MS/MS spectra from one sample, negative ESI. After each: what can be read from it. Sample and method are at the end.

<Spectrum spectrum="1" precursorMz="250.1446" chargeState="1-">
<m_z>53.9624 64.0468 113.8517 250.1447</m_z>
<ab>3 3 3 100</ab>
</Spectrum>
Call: Likely inorganic or metal-containing ion. A better scan would help confirm this. (p = 0.78). RT 2.3 min. Collision energy 21.5.

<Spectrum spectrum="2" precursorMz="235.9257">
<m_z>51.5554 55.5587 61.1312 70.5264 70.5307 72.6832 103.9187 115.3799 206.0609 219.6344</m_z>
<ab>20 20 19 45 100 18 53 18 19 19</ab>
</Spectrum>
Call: Likely inorganic or metal-containing ion. A better scan would help confirm this. (p = 0.78). RT 2.1 min. Collision energy 21.5.

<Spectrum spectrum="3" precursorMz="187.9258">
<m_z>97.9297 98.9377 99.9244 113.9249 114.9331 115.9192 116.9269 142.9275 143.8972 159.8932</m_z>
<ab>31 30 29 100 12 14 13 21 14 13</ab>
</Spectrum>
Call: Likely inorganic or metal-containing ion. (p = 0.80). RT 2.3 min. Collision energy 21.5.

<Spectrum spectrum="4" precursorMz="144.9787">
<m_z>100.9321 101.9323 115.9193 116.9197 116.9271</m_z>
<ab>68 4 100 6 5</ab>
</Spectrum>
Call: Likely inorganic or metal-containing ion. (p = 0.80) The spectrum may be mixed. RT 2.4 min. Collision energy 21.5.

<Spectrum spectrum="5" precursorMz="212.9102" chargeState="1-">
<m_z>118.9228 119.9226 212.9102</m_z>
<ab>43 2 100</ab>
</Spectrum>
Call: Likely inorganic or metal-containing ion. (p = 0.80). RT 2.1 min. Collision energy 21.5.

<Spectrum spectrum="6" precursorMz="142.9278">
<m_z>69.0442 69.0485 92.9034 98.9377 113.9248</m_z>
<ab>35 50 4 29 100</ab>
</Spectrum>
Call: Likely inorganic or metal-containing ion. A better scan would help confirm this. (p = 0.78). RT 2.2 min. Collision energy 21.5.

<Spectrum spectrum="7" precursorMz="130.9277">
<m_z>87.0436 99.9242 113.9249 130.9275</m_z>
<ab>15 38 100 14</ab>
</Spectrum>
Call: Likely inorganic or metal-containing ion. (p = 0.80). RT 2.4 min. Collision energy 21.5.

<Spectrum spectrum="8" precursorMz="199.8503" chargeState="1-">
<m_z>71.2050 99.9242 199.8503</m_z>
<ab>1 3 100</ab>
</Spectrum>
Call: Likely inorganic or metal-containing ion. A better scan would help confirm this. (p = 0.78). RT 2.3 min. Collision energy 21.5.

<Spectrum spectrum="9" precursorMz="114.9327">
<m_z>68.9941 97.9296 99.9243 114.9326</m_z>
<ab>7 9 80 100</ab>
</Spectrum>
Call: Likely inorganic or metal-containing ion. A better scan would help confirm this. (p = 0.78). RT 2.2 min. Collision energy 21.5.

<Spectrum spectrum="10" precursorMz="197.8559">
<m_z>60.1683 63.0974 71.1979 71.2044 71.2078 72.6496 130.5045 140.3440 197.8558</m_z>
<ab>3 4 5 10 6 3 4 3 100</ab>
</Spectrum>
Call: Likely inorganic or metal-containing ion. A better scan would help confirm this. (p = 0.78). RT 2.3 min. Collision energy 21.5.

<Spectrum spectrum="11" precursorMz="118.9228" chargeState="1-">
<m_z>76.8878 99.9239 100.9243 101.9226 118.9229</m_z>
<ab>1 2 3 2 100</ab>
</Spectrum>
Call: Likely inorganic or metal-containing ion. (p = 0.80). RT 2.2 min. Collision energy 21.5.

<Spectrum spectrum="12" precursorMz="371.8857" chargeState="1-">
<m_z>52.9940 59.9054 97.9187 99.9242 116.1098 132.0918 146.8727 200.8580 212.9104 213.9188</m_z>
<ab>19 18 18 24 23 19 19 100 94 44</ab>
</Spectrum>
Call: Likely inorganic or metal-containing ion. A better scan would help confirm this. (p = 0.78). RT 2.4 min. Collision energy 21.5.

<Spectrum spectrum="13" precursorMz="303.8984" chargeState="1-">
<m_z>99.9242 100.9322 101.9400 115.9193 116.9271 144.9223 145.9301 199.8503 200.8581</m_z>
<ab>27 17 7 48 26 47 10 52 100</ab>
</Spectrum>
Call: Likely inorganic or metal-containing ion. (p = 0.80). RT 2.3 min. Collision energy 21.5.

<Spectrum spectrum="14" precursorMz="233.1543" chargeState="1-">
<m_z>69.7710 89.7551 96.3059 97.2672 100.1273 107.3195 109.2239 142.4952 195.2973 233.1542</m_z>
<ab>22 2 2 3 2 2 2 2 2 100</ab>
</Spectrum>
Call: Tentative composition C15H21O2-. Possibly formed in the source. RT 2.1 min. Collision energy 21.5.

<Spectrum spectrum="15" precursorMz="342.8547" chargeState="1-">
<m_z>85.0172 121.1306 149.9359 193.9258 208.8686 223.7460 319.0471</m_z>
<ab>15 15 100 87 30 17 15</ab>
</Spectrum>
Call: Likely inorganic or metal-containing ion. A better scan would help confirm this. (p = 0.78). RT 2.1 min. Collision energy 21.5.

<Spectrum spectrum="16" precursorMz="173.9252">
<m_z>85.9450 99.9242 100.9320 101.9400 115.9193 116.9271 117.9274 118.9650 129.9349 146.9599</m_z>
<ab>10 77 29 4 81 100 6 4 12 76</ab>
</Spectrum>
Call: Likely inorganic or metal-containing ion. (p = 0.80). RT 2.1 min. Collision energy 21.5.

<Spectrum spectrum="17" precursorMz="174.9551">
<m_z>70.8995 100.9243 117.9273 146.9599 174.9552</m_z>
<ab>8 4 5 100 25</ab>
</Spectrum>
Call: Likely inorganic or metal-containing ion. (p = 0.80). RT 2.2 min. Collision energy 21.5.

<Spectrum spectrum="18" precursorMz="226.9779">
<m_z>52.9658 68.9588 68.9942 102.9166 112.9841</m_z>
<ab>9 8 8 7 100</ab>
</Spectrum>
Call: Likely inorganic or metal-containing ion. A better scan would help confirm this. (p = 0.78). RT 2.4 min. Collision energy 21.5.

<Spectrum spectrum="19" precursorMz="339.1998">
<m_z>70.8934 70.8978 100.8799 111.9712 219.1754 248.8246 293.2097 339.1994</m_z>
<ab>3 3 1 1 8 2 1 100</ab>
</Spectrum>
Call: The ion is C19H31O3S-. A better scan would help confirm this. RT 2.1 min. Collision energy 21.5.

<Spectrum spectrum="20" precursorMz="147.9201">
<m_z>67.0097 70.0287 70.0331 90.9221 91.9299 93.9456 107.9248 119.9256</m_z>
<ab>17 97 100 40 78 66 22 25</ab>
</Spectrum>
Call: Likely inorganic or metal-containing ion. A better scan would help confirm this. (p = 0.78). RT 2.3 min. Collision energy 21.5.

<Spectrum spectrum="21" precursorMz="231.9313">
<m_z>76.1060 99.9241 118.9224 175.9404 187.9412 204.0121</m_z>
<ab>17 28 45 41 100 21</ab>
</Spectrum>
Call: Likely inorganic or metal-containing ion. (p = 0.80). RT 2.4 min. Collision energy 21.5.

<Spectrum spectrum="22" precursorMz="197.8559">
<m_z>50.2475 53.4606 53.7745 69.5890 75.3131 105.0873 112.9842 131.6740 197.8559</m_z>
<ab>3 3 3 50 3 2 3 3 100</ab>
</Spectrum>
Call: Likely inorganic or metal-containing ion. A better scan would help confirm this. (p = 0.78). RT 2.1 min. Collision energy 21.5.

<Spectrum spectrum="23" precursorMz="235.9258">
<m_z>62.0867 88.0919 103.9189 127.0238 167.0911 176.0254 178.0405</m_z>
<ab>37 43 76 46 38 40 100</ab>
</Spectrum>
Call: Likely inorganic or metal-containing ion. A better scan would help confirm this. (p = 0.78). RT 2.3 min. Collision energy 21.5.

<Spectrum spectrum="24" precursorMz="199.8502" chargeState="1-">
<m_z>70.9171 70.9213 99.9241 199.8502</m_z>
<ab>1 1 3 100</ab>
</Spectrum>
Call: Likely inorganic or metal-containing ion. A better scan would help confirm this. (p = 0.78). RT 2.2 min. Collision energy 21.5.

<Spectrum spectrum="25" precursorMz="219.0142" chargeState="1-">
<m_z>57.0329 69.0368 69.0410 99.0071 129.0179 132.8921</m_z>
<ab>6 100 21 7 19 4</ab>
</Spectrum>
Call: Likely inorganic or metal-containing ion. A better scan would help confirm this. (p = 0.78). RT 2.2 min. Collision energy 21.5.

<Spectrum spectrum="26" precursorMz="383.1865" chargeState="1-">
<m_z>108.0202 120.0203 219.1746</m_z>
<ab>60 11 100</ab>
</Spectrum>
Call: Tentative composition C23H27O5-. (p = 0.78). RT 2.2 min. Collision energy 21.5.
Peak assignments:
- 219.1746 C15H23O-

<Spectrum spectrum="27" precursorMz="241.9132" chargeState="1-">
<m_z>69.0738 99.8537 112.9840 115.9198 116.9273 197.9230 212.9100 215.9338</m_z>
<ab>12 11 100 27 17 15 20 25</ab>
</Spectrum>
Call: Likely inorganic or metal-containing ion. (p = 0.80). RT 2.1 min. Collision energy 21.5.

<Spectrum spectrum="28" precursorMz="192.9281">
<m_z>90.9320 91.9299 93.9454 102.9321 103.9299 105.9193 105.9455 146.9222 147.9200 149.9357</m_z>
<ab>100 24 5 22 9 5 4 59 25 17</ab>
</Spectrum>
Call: Likely inorganic or metal-containing ion. (p = 0.80). RT 2.3 min. Collision energy 21.5.

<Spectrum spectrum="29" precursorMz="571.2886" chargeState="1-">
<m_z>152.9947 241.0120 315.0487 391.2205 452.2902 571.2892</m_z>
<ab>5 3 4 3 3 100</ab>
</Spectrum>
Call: The ion is C25H48O12P-. (p = 0.99). RT 2.2 min. Collision energy 21.5.
Peak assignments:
- 571.2892 C25H48O12P- (precursor)
- 315.0487 C9H16O10P-
- 241.0120 C6H10O8P-

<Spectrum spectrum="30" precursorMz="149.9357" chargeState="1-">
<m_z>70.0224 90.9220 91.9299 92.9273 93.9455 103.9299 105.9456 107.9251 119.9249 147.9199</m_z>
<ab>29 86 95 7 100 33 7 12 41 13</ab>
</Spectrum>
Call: Likely inorganic or metal-containing ion. (p = 0.80). RT 2.4 min. Collision energy 21.5.

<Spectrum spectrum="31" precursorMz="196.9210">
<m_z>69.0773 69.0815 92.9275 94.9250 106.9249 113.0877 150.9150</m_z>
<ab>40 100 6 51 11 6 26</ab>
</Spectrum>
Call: Likely inorganic or metal-containing ion. A better scan would help confirm this. (p = 0.78). RT 2.3 min. Collision energy 21.5.

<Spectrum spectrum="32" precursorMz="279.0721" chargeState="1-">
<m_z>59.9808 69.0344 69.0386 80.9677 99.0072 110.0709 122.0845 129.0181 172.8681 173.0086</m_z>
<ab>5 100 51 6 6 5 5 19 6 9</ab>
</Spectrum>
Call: The ion is C10H15O9-. A better scan would help confirm this. (p = 0.94). RT 2.3 min. Collision energy 21.5.
Peak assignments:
- 173.0086 C6H5O6-
- 69.0344 C4H5O-

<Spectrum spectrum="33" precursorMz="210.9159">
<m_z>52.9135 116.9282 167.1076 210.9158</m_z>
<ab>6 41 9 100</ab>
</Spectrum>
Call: Likely inorganic or metal-containing ion. A better scan would help confirm this. (p = 0.78). RT 2.4 min. Collision energy 21.5.

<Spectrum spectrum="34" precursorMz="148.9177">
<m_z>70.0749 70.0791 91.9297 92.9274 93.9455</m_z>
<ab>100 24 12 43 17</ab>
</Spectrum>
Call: Likely inorganic or metal-containing ion. A better scan would help confirm this. (p = 0.78). RT 2.3 min. Collision energy 21.5.

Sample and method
Species: Solanum lycopersicum
Instrument: Thermo Q Exactive Plus Orbitrap
Study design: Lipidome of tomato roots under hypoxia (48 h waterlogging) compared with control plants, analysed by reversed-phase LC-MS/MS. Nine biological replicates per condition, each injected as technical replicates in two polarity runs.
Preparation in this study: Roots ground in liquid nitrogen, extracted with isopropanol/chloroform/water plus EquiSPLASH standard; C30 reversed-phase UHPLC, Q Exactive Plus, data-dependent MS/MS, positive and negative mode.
Strain: Moneymaker
Material: roots
Extract: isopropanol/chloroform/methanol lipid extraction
Method: C30 reversed phase, negative mode
Treatment: hypoxia (48 h waterlogging)
Project: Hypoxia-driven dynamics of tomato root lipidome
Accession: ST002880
